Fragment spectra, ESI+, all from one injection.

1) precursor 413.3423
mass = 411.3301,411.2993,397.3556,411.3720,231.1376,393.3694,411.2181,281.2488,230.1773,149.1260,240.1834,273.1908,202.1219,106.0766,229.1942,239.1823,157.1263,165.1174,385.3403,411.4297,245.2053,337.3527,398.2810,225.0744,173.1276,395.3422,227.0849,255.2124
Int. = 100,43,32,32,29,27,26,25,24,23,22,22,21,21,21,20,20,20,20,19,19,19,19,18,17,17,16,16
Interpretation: Best ion formula, uncertain: C28H45O2+. A better scan would help confirm this. Some main peaks are unassigned, so the spectrum may be mixed. Retention time: 8.0 min.

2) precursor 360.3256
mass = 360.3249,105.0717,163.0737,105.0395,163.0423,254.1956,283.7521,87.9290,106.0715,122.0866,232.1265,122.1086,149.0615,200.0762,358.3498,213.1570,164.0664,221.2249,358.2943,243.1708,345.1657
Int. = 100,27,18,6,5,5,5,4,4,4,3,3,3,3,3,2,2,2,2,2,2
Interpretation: Ion formula C24H42NO+; adduct and structure open. A better scan would help confirm this. Retention time: 8.1 min.

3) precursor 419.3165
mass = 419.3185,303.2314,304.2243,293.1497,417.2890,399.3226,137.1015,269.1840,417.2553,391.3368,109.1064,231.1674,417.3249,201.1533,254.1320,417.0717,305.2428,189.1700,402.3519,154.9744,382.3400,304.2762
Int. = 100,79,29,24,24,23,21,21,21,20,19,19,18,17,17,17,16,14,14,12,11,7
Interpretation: Best ion formula, uncertain: C24H44NaO4+. This ion alone may not settle the call. Some main peaks are unassigned, so the spectrum may be mixed. Retention time: 8.1 min.

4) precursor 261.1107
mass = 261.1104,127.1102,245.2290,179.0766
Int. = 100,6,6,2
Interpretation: Best ion formula, uncertain: C13H18NaO4+. This ion alone may not settle the call. Retention time: 8.1 min.

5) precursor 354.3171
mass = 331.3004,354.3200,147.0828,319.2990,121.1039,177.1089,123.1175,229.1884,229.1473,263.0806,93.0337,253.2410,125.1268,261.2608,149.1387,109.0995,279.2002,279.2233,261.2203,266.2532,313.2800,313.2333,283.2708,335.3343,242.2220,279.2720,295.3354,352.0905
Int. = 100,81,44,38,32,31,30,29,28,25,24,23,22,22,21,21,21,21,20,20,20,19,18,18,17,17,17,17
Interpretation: Fragments with one fitting formula: 149.1387 C5H17N4O+, 123.1175 C9H15+. No formula scored well. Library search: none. Retention time: 8.1 min.

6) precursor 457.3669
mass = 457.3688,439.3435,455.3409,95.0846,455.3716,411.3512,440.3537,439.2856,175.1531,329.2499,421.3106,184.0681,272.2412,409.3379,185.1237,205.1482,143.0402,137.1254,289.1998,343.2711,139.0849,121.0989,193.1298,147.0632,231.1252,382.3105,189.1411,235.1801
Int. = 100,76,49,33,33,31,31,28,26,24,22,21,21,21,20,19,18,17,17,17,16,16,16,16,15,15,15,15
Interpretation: Best ion formula, uncertain: C30H49O3+. Some main peaks are unassigned, so the spectrum may be mixed. Retention time: 8.1 min.

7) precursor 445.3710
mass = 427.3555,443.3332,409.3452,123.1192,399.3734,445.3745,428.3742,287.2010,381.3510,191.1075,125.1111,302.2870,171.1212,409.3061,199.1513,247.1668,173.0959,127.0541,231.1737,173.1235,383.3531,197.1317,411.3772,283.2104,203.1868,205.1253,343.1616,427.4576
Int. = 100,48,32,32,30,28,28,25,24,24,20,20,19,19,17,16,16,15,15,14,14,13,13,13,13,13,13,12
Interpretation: Best ion formula, uncertain: C29H49O3+. A better scan would help confirm this. Retention time: 8.3 min.

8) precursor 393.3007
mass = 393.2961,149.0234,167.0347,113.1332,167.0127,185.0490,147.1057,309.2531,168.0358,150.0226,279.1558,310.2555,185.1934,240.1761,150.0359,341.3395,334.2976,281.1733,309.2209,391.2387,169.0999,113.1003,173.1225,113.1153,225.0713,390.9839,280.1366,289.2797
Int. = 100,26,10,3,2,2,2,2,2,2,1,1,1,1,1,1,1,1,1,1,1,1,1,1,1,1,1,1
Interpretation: Best ion formula, uncertain: C24H41O4+. Retention time: 8.4 min.
Fragment ions: m/z 393.2961 C24H41O4+ precursor; m/z 309.2209 C22H29O+ loss of C2H12O3; m/z 281.1733 C16H25O4+; m/z 169.0999 C13H13+; m/z 167.0347 C8H7O4+; m/z 149.0234 C8H5O3+; m/z 113.1332 C8H17+

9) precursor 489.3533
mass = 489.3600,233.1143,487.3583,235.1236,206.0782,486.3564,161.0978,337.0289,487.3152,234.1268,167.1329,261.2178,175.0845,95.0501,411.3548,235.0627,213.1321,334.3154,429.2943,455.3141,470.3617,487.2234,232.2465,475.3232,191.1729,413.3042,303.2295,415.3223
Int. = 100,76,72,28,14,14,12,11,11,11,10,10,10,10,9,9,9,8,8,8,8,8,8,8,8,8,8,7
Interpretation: Ion formula C28H50NaO5+; adduct and structure open. A better scan would help confirm this. Retention time: 8.4 min.

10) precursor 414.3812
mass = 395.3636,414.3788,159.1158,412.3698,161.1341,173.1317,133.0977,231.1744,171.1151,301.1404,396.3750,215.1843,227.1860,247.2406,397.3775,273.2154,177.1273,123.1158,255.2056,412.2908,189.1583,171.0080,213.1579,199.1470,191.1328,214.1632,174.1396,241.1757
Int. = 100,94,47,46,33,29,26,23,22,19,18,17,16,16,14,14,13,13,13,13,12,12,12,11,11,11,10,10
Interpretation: Neutral losses: H2O to 396.3750. No formula scored well. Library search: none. Retention time: 8.4 min.

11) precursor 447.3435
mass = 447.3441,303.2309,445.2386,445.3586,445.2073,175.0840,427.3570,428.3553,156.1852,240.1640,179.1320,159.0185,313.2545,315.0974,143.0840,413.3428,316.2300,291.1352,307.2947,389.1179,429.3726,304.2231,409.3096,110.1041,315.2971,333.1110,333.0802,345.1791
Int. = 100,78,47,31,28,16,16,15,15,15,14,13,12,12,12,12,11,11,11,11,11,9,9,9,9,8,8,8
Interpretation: Best ion formula, uncertain: C26H48NaO4+. This ion alone may not settle the call. Retention time: 8.5 min.

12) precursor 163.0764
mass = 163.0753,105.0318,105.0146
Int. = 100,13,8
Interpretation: C10H11O2+; most likely C10H10O2 as [M+H]+. No structure assigned. A better scan would help confirm this. Retention time: 8.5 min.
Fragment ions: m/z 163.0753 C10H11O2+ precursor; m/z 105.0318 C7H5O+ loss of C3H6O
Candidates for C10H10O2 [M+H]+, with the chance of each: Benzoylacetone, CC(=O)CC(=O)c1ccccc1 0.39; Allyl benzoate, C=CCOC(=O)c1ccccc1 0.13; none of these 0.48

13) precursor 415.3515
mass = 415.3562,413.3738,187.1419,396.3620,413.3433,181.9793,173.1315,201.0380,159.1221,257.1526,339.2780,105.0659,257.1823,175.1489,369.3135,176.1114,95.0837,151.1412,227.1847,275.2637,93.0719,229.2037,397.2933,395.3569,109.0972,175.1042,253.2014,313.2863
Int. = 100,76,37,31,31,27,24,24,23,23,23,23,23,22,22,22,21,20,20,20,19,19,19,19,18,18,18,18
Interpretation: Best ion formula, uncertain: C28H47O2+. A better scan would help confirm this. Some main peaks are unassigned, so the spectrum may be mixed. Retention time: 8.6 min.

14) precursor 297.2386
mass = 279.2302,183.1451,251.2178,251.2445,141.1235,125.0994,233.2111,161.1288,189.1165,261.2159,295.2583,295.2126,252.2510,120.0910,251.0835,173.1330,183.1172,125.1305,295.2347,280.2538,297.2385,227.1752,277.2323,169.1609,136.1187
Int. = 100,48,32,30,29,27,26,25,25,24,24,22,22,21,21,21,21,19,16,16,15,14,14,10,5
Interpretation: Best ion formula, uncertain: C18H33O3+. A better scan would help confirm this. Some main peaks are unassigned, so the spectrum may be mixed. Retention time: 8.6 min.

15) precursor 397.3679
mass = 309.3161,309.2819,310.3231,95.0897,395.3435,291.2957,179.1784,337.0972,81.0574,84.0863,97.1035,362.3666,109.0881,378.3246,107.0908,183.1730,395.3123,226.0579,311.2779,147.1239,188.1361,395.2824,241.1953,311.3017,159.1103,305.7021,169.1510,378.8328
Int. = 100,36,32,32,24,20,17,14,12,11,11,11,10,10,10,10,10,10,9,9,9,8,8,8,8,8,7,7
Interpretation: Best ion formula, uncertain: C25H49O3+. This ion alone may not settle the call. Retention time: 8.9 min.
Fragment ions: m/z 309.3161 C21H41O+ loss of C4H8O2; m/z 309.2819 C20H37O2+ loss of C5H12O; m/z 183.1730 C12H23O+; m/z 179.1784 C13H23+

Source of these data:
Species: Homo sapiens
Mass spectrometer: maXis
Preparation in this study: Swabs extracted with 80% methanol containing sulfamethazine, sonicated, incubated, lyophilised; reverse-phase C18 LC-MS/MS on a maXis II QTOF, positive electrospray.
Clinical group: deceased
Material: skin swab
Treatment: decomposition of donor body outdoors
Method: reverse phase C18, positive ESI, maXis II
Extract: 80% methanol
Data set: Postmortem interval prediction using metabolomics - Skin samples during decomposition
